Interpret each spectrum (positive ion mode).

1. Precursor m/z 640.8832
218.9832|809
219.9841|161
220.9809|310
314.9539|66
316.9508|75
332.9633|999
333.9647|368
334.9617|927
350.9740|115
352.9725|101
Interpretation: Reads as inorganic or metal-containing ion. Confidence 0.80. Retention time: 40 s.

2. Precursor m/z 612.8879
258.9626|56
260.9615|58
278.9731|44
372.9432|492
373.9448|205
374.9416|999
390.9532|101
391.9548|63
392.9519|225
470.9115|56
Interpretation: Reads as inorganic or metal-containing ion. Confidence 0.80. Retention time: 41 s.

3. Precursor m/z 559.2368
122.0710|999 "C6H8N3+"
149.0737|433 "C5H13N2OS+"
167.0924|157 "C7H11N4O+"
253.1114|124 "C11H17N4OS+"
263.0880|185
270.1377|397
358.1357|112
412.1460|275 "C17H26N5O3S2+"
429.1728|517 "C17H29N6O3S2+"
559.2343|120 "C23H39N6O6S2+ (precursor)"
Interpretation: Ion C23H39N6O6S2+, likely [M+H]+ of C23H38N6O6S2; structure open. Confidence 0.83. Retention time: 48 s.
Possible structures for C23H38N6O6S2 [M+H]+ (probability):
- CC(=C(CCO)SSCCNC(=O)CCNC(=O)C(O)C(C)(C)CO)N(C=O)Cc1cnc(C)nc1N (in silico), p=0.10
- something else, p=0.90

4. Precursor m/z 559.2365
80.9475|278
122.0710|999 "C6H8N3+"
149.0738|409 "C5H13N2OS+"
164.9202|186
167.0921|167 "C7H11N4O+"
263.0901|205 "C14H15O5+"
270.1371|399
358.1379|149 "C16H26N2O3S2+•"
412.1472|272 "C17H26N5O3S2+"
429.1730|628 "C17H29N6O3S2+"
Interpretation: Ion C23H39N6O6S2+, likely [M+H]+ of C23H38N6O6S2; structure open. Confidence 0.81. Retention time: 57 s.
Possible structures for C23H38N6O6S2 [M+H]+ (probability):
- CC(=C(CCO)SSCCNC(=O)CCNC(=O)C(O)C(C)(C)CO)N(C=O)Cc1cnc(C)nc1N (in silico), p=0.10
- something else, p=0.90

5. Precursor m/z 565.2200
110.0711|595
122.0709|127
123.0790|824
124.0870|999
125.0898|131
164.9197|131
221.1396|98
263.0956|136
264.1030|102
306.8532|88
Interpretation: By mass alone: 122.0709 C6H8N3+, 110.0711 C5H8N3+. Often a marker: 110.0711 (histidine immonium); isomers are possible. Retention time: 59 s.

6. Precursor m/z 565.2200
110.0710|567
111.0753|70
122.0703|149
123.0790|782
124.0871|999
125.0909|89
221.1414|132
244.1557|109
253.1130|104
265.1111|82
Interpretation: By mass alone: 122.0703 C6H8N3+, 110.0710 C5H8N3+. Often a marker: 110.0710 (histidine immonium); isomers are possible. Retention time: 77 s.

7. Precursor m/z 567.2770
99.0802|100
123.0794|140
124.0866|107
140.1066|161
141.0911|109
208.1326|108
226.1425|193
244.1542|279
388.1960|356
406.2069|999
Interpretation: By mass alone: 141.0911 C8H13O2+, 124.0866 C6H10N3+, 99.0802 C6H11O+. Retention time: 89 s.

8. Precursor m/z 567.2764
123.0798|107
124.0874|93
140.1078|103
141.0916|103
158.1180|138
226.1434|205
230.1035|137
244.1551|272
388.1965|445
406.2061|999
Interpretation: By mass alone: 158.1180 C8H16NO2+, 141.0916 C8H13O2+. Retention time: 90 s.

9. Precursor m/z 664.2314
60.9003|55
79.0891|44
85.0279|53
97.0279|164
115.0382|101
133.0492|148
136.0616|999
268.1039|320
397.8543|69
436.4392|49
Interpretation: By mass alone: 136.0616 C5H6N5+, 115.0382 C5H7O3+, 85.0279 C4H5O2+. Often a marker: 136.0616 (protonated adenine); isomers are possible. Retention time: 92 s.

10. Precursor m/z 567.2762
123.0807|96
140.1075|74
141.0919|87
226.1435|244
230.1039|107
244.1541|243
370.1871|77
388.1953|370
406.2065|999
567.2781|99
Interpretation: By mass alone: 140.1075 C8H14NO+, 123.0807 C8H11O+. Retention time: 98 s.

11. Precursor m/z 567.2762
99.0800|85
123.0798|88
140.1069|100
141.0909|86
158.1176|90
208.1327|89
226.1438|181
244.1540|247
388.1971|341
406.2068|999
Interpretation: Formula candidates: C24H43N2O13+ (93% of fragment height). If right, neutral C24H42N2O13, [M+H]+. If C24H43N2O13+: peaks explained: 406.2068 C18H32NO9+, 388.1971 C18H30NO8+, 244.1540 C12H22NO4+, 226.1438 C12H20NO3+, 208.1327 C12H18NO2+, 158.1176 C8H16NO2+, 141.0909 C8H13O2+, 140.1069 C8H14NO+, 123.0798 C8H11O+, 99.0800 C6H11O+. Retention time: 99 s.

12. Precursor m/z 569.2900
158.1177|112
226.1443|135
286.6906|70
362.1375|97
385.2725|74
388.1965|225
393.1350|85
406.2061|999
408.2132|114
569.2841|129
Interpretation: By mass alone: 158.1177 C8H16NO2+. Retention time: 101 s.

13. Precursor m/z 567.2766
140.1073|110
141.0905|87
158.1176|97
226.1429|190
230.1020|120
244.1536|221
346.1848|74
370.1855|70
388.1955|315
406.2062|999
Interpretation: Formula candidates: C24H43N2O13+ (97% of fragment height). If right, neutral C24H42N2O13, [M+H]+. If C24H43N2O13+: fragment formulas: 406.2062 C18H32NO9+, 388.1955 C18H30NO8+, 370.1855 C18H28NO7+, 346.1848 C16H28NO7+, 244.1536 C12H22NO4+, 230.1020 C10H16NO5+, 226.1429 C12H20NO3+, 158.1176 C8H16NO2+, 141.0905 C8H13O2+, 140.1073 C8H14NO+. Retention time: 107 s.

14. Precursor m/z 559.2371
122.0710|999 "C6H8N3+"
124.0873|129 "C6H10N3+"
149.0737|405 "C5H13N2OS+"
167.0932|164 "C7H11N4O+"
263.0904|177
270.1369|331
358.1380|131 "C16H26N2O3S2+•"
412.1451|346
429.1736|549
559.2336|207 "C23H39N6O6S2+ (precursor)"
Interpretation: Ion C23H39N6O6S2+, likely [M+H]+ of C23H38N6O6S2; structure open. Confidence 0.80. Retention time: 107 s.
Possible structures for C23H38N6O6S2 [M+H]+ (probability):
- CC(=C(CCO)SSCCNC(=O)CCNC(=O)C(O)C(C)(C)CO)N(C=O)Cc1cnc(C)nc1N (in silico), p=0.10
- something else, p=0.90

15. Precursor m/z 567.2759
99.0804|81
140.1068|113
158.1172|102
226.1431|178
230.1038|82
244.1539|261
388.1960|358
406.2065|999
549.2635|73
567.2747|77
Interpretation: Formula candidates: C24H43N2O13+ (100% of fragment height). If right, neutral C24H42N2O13, [M+H]+. If C24H43N2O13+: fragment formulas: 549.2635 C24H41N2O12+, 406.2065 C18H32NO9+, 388.1960 C18H30NO8+, 244.1539 C12H22NO4+, 226.1431 C12H20NO3+, 158.1172 C8H16NO2+, 140.1068 C8H14NO+, 99.0804 C6H11O+. Retention time: 108 s.

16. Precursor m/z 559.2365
115.0211|157 "C5H7OS+"
122.0710|999 "C6H8N3+"
149.0736|426 "C5H13N2OS+"
167.0919|180
253.1117|197 "C11H17N4OS+"
263.0884|169
270.1384|370 "C11H20N5OS+"
412.1452|336
429.1724|587 "C17H29N6O3S2+"
559.2375|255 "C23H39N6O6S2+ (precursor)"
Interpretation: Ion C23H39N6O6S2+, likely [M+H]+ of C23H38N6O6S2; structure open. Confidence 0.79. Retention time: 115 s.
Possible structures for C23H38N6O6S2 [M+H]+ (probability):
- CC(=C(CCO)SSCCNC(=O)CCNC(=O)C(O)C(C)(C)CO)N(C=O)Cc1cnc(C)nc1N (in silico), p=0.10
- something else, p=0.90

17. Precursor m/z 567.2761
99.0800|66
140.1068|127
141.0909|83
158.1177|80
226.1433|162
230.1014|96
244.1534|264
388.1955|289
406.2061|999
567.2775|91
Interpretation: By mass alone: 158.1177 C8H16NO2+, 141.0909 C8H13O2+, 140.1068 C8H14NO+. Retention time: 117 s.

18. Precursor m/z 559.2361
122.0710|999 "C6H8N3+"
149.0733|320 "C5H13N2OS+"
167.0918|155
263.0881|173
270.1395|348 "C7H20N5O6+"
358.1343|118
411.1591|117
412.1465|258 "C17H26N5O3S2+"
429.1742|421
559.2310|179 "C23H39N6O6S2+ (precursor)"
Interpretation: Ion C23H39N6O6S2+, likely [M+H]+ of C23H38N6O6S2; structure open. Confidence 0.80. Retention time: 118 s.
Possible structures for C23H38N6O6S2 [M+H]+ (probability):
- CC(=C(CCO)SSCCNC(=O)CCNC(=O)C(O)C(C)(C)CO)N(C=O)Cc1cnc(C)nc1N (in silico), p=0.10
- something else, p=0.90

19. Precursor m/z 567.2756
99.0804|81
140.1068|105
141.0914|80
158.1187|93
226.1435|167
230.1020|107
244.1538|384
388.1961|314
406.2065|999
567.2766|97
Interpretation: Formula candidates: C24H43N2O13+ (90% of fragment height). If right, neutral C24H42N2O13, [M+H]+. If C24H43N2O13+: fragment formulas: 406.2065 C18H32NO9+, 388.1961 C18H30NO8+, 244.1538 C12H22NO4+, 230.1020 C10H16NO5+, 226.1435 C12H20NO3+, 141.0914 C8H13O2+, 140.1068 C8H14NO+, 99.0804 C6H11O+. Retention time: 125 s.

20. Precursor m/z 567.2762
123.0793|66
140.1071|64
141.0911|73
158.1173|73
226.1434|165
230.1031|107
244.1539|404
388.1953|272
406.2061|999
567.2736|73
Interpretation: By mass alone: 158.1173 C8H16NO2+, 141.0911 C8H13O2+, 140.1071 C8H14NO+. Retention time: 126 s.

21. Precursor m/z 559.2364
122.0709|999 "C6H8N3+"
149.0737|465 "C5H13N2OS+"
167.0916|188
253.1112|162
263.0891|181
270.1377|456
315.0927|130
412.1423|335 "C20H22N5O3S+"
429.1717|618
559.2337|163 "C23H39N6O6S2+ (precursor)"
Interpretation: Ion C23H39N6O6S2+, likely [M+H]+ of C23H38N6O6S2; structure open. Confidence 0.80. Retention time: 126 s.
Possible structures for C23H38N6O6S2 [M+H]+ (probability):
- CC(=C(CCO)SSCCNC(=O)CCNC(=O)C(O)C(C)(C)CO)N(C=O)Cc1cnc(C)nc1N (in silico), p=0.10
- something else, p=0.90

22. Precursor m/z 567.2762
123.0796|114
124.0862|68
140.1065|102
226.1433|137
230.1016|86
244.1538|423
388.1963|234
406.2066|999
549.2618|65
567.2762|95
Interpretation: By mass alone: 124.0862 C6H10N3+. Retention time: 134 s.

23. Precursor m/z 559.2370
122.0709|999 "C6H8N3+"
149.0739|399 "C5H13N2OS+"
167.0914|146 "C6H15O5+"
253.1102|121
261.1255|106
263.0862|220
270.1377|435
412.1451|255
429.1727|560 "C17H29N6O3S2+"
559.2381|195 "C23H39N6O6S2+ (precursor)"
Interpretation: Ion C23H39N6O6S2+, likely [M+H]+ of C23H38N6O6S2; structure open. Confidence 0.80. Retention time: 135 s.
Possible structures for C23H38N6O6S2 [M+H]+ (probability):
- CC(=C(CCO)SSCCNC(=O)CCNC(=O)C(O)C(C)(C)CO)N(C=O)Cc1cnc(C)nc1N (in silico), p=0.10
- something else, p=0.90

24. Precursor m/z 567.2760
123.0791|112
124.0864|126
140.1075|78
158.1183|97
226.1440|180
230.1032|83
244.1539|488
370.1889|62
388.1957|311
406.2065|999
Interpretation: By mass alone: 140.1075 C8H14NO+, 124.0864 C6H10N3+. Retention time: 136 s.

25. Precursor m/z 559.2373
115.0208|138 "C5H7OS+"
122.0709|999 "C6H8N3+"
149.0740|411 "C5H13N2OS+"
167.0923|197 "C7H11N4O+"
253.1113|178
263.0890|226
270.1383|414 "C11H20N5OS+"
412.1465|336 "C17H26N5O3S2+"
429.1734|656
559.2347|154 "C23H39N6O6S2+ (precursor)"
Interpretation: Ion C23H39N6O6S2+, likely [M+H]+ of C23H38N6O6S2; structure open. Confidence 0.81. Retention time: 136 s.
Possible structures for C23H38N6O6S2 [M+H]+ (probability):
- CC(=C(CCO)SSCCNC(=O)CCNC(=O)C(O)C(C)(C)CO)N(C=O)Cc1cnc(C)nc1N (in silico), p=0.10
- something else, p=0.90

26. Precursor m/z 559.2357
122.0709|999 "C6H8N3+"
149.0739|466 "C5H13N2OS+"
167.0934|190 "C7H11N4O+"
263.0897|212
270.1376|394
281.1075|154
315.0960|119 "C14H21NO3S2+•"
412.1451|305
429.1725|549 "C17H29N6O3S2+"
559.2367|224 "C23H39N6O6S2+ (precursor)"
Interpretation: Ion C23H39N6O6S2+, likely [M+H]+ of C23H38N6O6S2; structure open. Confidence 0.82. Retention time: 143 s.
Possible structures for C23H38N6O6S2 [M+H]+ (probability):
- CC(=C(CCO)SSCCNC(=O)CCNC(=O)C(O)C(C)(C)CO)N(C=O)Cc1cnc(C)nc1N (in silico), p=0.10
- something else, p=0.90

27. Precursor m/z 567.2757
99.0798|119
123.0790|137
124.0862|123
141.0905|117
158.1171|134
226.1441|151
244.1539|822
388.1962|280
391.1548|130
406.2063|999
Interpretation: By mass alone: 124.0862 C6H10N3+. Retention time: 144 s.

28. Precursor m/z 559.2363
115.0209|108 "C5H7OS+"
122.0710|999 "C6H8N3+"
149.0737|446 "C5H13N2OS+"
167.0919|130
263.0880|193
270.1379|378
358.1333|109
412.1447|298
429.1727|511 "C17H29N6O3S2+"
559.2346|168 "C23H39N6O6S2+ (precursor)"
Interpretation: Ion C23H39N6O6S2+, likely [M+H]+ of C23H38N6O6S2; structure open. Confidence 0.81. Retention time: 145 s.
Possible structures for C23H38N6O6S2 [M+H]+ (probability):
- CC(=C(CCO)SSCCNC(=O)CCNC(=O)C(O)C(C)(C)CO)N(C=O)Cc1cnc(C)nc1N (in silico), p=0.10
- something else, p=0.90

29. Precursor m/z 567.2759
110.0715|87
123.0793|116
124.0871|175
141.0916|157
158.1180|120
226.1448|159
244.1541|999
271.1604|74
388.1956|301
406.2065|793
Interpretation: By mass alone: 158.1180 C8H16NO2+. Retention time: 145 s.

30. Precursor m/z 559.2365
115.0212|141 "C5H7OS+"
122.0711|999 "C6H8N3+"
149.0737|383 "C5H13N2OS+"
167.0931|186 "C7H11N4O+"
263.0888|197
270.1380|355 "C11H20N5OS+"
358.1381|148 "C16H26N2O3S2+•"
412.1482|260
429.1724|544 "C17H29N6O3S2+"
559.2401|178 "C23H39N6O6S2+ (precursor)"
Interpretation: Ion C23H39N6O6S2+, likely [M+H]+ of C23H38N6O6S2; structure open. Confidence 0.81. Retention time: 152 s.
Possible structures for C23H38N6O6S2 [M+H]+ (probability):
- CC(=C(CCO)SSCCNC(=O)CCNC(=O)C(O)C(C)(C)CO)N(C=O)Cc1cnc(C)nc1N (in silico), p=0.10
- something else, p=0.90

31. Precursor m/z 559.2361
122.0710|999 "C6H8N3+"
149.0736|497 "C5H13N2OS+"
167.0937|168 "C9H13NO2+•"
253.1105|162
263.0897|195
270.1381|420 "C11H20N5OS+"
358.1371|134 "C14H24N5O2S2+"
412.1457|304 "C17H26N5O3S2+"
429.1727|573 "C17H29N6O3S2+"
559.2383|175 "C23H39N6O6S2+ (precursor)"
Interpretation: Ion C23H39N6O6S2+, likely [M+H]+ of C23H38N6O6S2; structure open. Confidence 0.81. Retention time: 154 s.
Possible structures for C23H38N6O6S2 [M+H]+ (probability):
- CC(=C(CCO)SSCCNC(=O)CCNC(=O)C(O)C(C)(C)CO)N(C=O)Cc1cnc(C)nc1N (in silico), p=0.10
- something else, p=0.90

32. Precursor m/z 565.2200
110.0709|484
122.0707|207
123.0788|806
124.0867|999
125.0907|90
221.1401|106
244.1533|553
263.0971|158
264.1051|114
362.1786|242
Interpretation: By mass alone: 124.0867 C6H10N3+, 122.0707 C6H8N3+, 110.0709 C5H8N3+. Often a marker: 110.0709 (histidine immonium); isomers are possible. Retention time: 160 s.

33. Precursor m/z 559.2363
122.0710|999 "C6H8N3+"
149.0737|465 "C5H13N2OS+"
167.0925|158 "C7H11N4O+"
253.1107|154
263.0870|237
270.1379|403
358.1399|148
412.1467|354 "C17H26N5O3S2+"
429.1726|579 "C17H29N6O3S2+"
559.2406|203 "C23H39N6O6S2+ (precursor)"
Interpretation: Ion C23H39N6O6S2+, likely [M+H]+ of C23H38N6O6S2; structure open. Confidence 0.82. Retention time: 161 s.
Possible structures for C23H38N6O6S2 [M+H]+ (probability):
- CC(=C(CCO)SSCCNC(=O)CCNC(=O)C(O)C(C)(C)CO)N(C=O)Cc1cnc(C)nc1N (in silico), p=0.10
- something else, p=0.90

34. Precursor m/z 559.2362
122.0709|999 "C6H8N3+"
149.0735|475 "C5H13N2OS+"
167.0924|235 "C7H11N4O+"
253.1120|124 "C11H17N4OS+"
263.0877|193
270.1380|369 "C11H20N5OS+"
358.1372|118
412.1456|328 "C17H26N5O3S2+"
429.1723|599 "C17H29N6O3S2+"
559.2313|177 "C23H39N6O6S2+ (precursor)"
Interpretation: Ion C23H39N6O6S2+, likely [M+H]+ of C23H38N6O6S2; structure open. Confidence 0.83. Retention time: 163 s.
Possible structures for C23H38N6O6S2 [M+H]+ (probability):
- CC(=C(CCO)SSCCNC(=O)CCNC(=O)C(O)C(C)(C)CO)N(C=O)Cc1cnc(C)nc1N (in silico), p=0.10
- something else, p=0.90

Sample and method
Organism or sample type: Ostreopsis
Instrument: LTQ Orbitrap Elite
Material: culture supernatant
Method: high m/z range
Extract: PPL solid phase extraction at pH 8
Dataset: Non-targted LC-MS/MS of Ostreopsis exometabolome from culture PPL extracts and PLTX standard
Keywords: Ostreopsis, DOM, exometabolome
